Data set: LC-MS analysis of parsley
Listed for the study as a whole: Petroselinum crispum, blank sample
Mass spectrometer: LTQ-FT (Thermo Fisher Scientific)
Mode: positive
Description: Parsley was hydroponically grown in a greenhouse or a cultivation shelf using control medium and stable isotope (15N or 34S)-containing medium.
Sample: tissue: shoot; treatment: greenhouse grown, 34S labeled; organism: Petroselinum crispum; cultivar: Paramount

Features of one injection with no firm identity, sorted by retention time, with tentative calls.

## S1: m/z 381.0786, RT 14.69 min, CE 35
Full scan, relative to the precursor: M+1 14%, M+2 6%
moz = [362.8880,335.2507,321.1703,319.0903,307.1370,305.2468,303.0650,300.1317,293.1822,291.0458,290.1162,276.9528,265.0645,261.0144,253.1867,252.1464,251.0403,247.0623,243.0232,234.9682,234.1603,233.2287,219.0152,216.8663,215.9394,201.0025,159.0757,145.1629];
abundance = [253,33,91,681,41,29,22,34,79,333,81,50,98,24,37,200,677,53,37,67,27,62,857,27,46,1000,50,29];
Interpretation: Candidate ion formulas, none certain: C13H21N2O7S2+ 0.13.

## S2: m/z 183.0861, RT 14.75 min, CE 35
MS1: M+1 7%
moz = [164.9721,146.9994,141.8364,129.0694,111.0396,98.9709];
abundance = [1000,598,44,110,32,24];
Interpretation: Tentative composition C6H15O6+. Some main peaks are unassigned, so the spectrum may be mixed.

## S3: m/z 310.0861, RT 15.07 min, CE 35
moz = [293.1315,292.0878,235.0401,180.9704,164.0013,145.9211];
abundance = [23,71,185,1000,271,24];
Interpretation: Candidate ion formulas, none certain: C13H16N3O4S+ 0.33.

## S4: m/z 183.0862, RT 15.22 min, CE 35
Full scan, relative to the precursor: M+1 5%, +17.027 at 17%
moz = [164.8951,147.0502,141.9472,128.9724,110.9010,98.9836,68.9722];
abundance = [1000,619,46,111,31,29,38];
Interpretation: Tentative composition C6H15O6+. Some main peaks are unassigned, so the spectrum may be mixed.

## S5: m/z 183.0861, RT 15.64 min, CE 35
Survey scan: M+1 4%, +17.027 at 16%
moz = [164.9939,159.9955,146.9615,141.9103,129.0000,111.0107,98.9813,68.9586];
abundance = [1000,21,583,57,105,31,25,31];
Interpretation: Tentative composition C6H15O6+. Some main peaks are unassigned, so the spectrum may be mixed.

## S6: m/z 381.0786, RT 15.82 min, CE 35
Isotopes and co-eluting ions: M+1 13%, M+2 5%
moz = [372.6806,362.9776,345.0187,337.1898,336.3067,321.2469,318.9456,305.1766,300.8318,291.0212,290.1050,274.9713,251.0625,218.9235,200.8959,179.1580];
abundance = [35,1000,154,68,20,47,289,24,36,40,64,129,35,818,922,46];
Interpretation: Reads as inorganic or metal-containing ion. Estimated probability 0.65.

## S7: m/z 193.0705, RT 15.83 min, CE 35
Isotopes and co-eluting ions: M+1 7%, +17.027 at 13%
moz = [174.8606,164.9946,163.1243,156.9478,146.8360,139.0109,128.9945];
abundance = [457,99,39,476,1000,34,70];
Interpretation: Tentative composition C7H13O6+. Some main peaks are unassigned, so the spectrum may be mixed.

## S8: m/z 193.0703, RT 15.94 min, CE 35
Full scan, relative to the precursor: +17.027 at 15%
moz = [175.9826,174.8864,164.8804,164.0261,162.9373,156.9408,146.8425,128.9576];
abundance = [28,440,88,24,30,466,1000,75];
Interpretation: Tentative composition C7H13O6+. This scan alone may not settle the call. Some main peaks are unassigned, so the spectrum may be mixed.

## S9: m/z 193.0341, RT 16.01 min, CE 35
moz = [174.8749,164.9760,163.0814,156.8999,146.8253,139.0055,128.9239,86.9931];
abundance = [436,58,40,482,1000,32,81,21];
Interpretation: Reads as inorganic or metal-containing ion. Estimated probability 0.65. The spectrum may be mixed.

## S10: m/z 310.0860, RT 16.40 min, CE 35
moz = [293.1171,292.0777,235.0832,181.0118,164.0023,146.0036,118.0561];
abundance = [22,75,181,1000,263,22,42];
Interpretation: Candidate ion formulas, none certain: C13H16N3O4S+ 0.13.

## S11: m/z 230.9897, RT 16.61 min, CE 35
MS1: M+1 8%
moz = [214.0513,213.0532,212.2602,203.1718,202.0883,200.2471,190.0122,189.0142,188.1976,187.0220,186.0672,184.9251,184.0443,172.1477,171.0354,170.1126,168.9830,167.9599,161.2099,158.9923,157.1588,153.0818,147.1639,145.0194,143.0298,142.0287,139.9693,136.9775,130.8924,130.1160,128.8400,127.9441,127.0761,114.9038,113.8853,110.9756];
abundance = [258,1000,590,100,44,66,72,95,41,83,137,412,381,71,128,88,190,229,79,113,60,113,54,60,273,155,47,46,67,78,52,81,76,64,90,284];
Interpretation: No annotation.

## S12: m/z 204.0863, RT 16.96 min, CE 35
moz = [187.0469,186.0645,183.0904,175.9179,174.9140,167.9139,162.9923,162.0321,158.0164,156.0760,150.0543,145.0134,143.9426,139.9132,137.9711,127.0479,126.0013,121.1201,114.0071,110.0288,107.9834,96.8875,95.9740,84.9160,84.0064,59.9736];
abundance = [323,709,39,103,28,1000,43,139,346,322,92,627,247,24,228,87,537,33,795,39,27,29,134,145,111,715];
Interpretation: Neutral losses: C3H9N to 145.0134.

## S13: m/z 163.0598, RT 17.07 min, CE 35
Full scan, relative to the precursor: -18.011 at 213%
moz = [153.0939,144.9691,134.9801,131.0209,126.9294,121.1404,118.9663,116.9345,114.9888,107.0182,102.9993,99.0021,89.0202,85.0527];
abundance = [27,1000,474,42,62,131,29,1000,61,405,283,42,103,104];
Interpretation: Tentative composition C6H11O5+. This ion alone may not settle the call. Some main peaks are unassigned, so the spectrum may be mixed.

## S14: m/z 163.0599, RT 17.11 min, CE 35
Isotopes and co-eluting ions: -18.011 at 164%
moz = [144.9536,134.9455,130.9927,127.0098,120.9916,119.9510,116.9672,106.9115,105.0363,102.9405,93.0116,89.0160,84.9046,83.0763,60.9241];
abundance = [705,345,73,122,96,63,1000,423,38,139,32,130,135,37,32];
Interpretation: Tentative composition C6H11O5+. This ion alone may not settle the call. Some main peaks are unassigned, so the spectrum may be mixed.

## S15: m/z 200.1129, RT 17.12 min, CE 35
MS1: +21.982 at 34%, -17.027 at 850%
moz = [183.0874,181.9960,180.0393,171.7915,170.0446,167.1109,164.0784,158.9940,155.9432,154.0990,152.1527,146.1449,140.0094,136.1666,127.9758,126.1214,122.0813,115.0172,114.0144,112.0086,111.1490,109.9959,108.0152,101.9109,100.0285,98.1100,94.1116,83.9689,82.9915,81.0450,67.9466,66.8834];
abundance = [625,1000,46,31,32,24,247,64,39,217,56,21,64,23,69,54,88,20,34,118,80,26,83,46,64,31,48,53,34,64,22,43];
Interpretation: Neutral losses: NH3 to 183.0874.

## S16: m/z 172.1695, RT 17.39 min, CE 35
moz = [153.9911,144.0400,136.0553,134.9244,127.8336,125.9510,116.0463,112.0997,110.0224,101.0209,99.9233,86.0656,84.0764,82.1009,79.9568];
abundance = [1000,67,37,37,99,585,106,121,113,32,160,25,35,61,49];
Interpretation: Tentative composition C10H22NO+. Some main peaks are unassigned, so the spectrum may be mixed.
